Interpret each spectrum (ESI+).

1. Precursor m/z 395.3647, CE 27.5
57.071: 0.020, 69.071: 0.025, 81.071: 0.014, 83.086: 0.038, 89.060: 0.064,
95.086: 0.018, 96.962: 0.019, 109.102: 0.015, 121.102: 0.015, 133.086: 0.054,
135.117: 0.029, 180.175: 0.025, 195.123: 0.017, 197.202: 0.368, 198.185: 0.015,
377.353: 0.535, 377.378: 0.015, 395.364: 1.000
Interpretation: Ion formula probably C24H47N2O2+. Retention 13.8 min.
Peak formulas, by exact mass: 69.071: C5H9+ | 83.086: C6H11+ | 135.117: C10H15+ | 180.175: C12H22N+ | 197.202: C12H25N2+ | 377.353: C24H45N2O+ (loss of H2O) | 395.364: C24H47N2O2+ precursor
Possible structures for C24H46N2O2 [M+H]+ (probability): 1,14-diazacyclohexacosane-2,15-dione, O=C1CCCCCCCCCCCNC(=O)CCCCCCCCCCCN1: 0.35 | none of these: 0.65

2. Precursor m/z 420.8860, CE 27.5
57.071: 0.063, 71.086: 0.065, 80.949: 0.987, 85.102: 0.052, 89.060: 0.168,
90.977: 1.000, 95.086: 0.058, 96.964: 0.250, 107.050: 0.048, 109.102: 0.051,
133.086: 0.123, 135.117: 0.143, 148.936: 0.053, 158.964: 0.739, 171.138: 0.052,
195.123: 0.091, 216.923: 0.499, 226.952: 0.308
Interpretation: Reads as inorganic or metal-containing ion. Retention 13.8 min.

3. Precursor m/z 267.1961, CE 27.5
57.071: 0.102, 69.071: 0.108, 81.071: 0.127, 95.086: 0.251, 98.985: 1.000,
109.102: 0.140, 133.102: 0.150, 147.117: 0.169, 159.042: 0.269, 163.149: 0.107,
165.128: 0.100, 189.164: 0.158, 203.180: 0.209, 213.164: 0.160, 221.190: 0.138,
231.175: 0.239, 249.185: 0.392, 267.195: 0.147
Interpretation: Composition C16H27O3+; not identified further. Retention 13.8 min.
Peak formulas, by exact mass: 57.071: C4H9+ | 69.071: C5H9+ | 81.071: C6H9+ | 95.086: C7H11+ | 109.102: C8H13+ | 133.102: C10H13+ | 147.117: C11H15+ | 163.149: C12H19+ | 165.128: C11H17O+ | 189.164: C14H21+ (loss of C2H6O3) | 203.180: C15H23+ (loss of CH2O2 + H2O) | 213.164: C16H21+ (loss of 3 H2O) | 221.190: C15H25O+ (loss of CH2O2) | 231.175: C16H23O+ (loss of 2 H2O) | 249.185: C16H25O2+ (loss of H2O) | 267.195: C16H27O3+ precursor

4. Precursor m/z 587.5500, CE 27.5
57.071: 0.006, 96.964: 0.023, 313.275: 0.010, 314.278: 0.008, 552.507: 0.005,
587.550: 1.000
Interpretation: Composition C36H72N2NaO2+; not identified further. This ion alone may not settle the call. Retention 13.8 min.

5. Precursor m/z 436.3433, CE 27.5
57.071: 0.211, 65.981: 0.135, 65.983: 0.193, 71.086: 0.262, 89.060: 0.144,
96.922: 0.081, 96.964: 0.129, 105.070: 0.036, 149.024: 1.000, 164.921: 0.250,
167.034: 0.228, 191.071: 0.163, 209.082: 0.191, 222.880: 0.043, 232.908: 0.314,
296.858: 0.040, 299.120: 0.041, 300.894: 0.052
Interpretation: [M+NH4]+ of C26H42O4; a weak lead is Diisononyl phthalate, CC(C)CCCCCCOC(=O)c1ccccc1C(=O)OCCCCCCC(C)C or something close to it. Retention 13.8 min.
Peak formulas, by exact mass: 57.071: C4H9+ | 71.086: C5H11+ | 149.024: C8H5O3+ | 167.034: C8H7O4+ | 191.071: C11H11O3+ | 209.082: C11H13O4+
Possible structures for C26H42O4 [M+NH4]+ (probability): Diisononyl phthalate, CC(C)CCCCCCOC(=O)c1ccccc1C(=O)OCCCCCCC(C)C: 0.26 | 3-O-pentadecyl 1-O-propyl benzene-1,3-dicarboxylate, CCCCCCCCCCCCCCCOC(=O)c1cccc(C(=O)OCCC)c1: 0.03 | Dinonyl phthalate, CCCCCCCCCOC(=O)c1ccccc1C(=O)OCCCCCCCCC: 0.03 | Octyl decyl phthalate, CCCCCCCCCCOC(=O)c1ccccc1C(=O)OCCCCCCCC: 0.03 | none of these: 0.65

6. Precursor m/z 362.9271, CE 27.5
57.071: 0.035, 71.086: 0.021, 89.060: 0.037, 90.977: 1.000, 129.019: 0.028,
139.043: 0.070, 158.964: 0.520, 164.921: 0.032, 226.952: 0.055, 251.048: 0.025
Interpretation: Likely salt cluster ion: C5H5O10Na6+. Retention 13.8 min.

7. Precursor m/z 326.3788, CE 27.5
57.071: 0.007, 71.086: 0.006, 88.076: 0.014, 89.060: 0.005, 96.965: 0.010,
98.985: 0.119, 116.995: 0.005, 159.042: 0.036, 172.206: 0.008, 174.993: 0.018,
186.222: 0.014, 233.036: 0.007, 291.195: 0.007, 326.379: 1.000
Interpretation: Ion formula probably C22H48N+. Retention 13.8 min.

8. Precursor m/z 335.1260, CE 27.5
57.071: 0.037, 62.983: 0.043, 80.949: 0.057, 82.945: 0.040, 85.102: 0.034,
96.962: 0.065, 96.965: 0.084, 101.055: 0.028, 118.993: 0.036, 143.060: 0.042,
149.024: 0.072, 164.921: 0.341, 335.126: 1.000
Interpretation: Composition C19H20NaO4+; not identified further. This ion alone may not settle the call. Retention 13.8 min.

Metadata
Species: Homo sapiens
Acquired on: Thermo Q Exactive Orbitrap
Study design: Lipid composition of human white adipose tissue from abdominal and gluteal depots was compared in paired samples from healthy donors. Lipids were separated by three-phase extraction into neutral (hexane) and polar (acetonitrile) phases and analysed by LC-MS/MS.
Run details: extract: acetonitrile phase (polar lipids); material: adipose tissue; clinical group: healthy; sample source: Abdominal WAT; chromatography: Reversed phase; Thermo Accucore C18 (150 x 2.1mm,2.6um)
Data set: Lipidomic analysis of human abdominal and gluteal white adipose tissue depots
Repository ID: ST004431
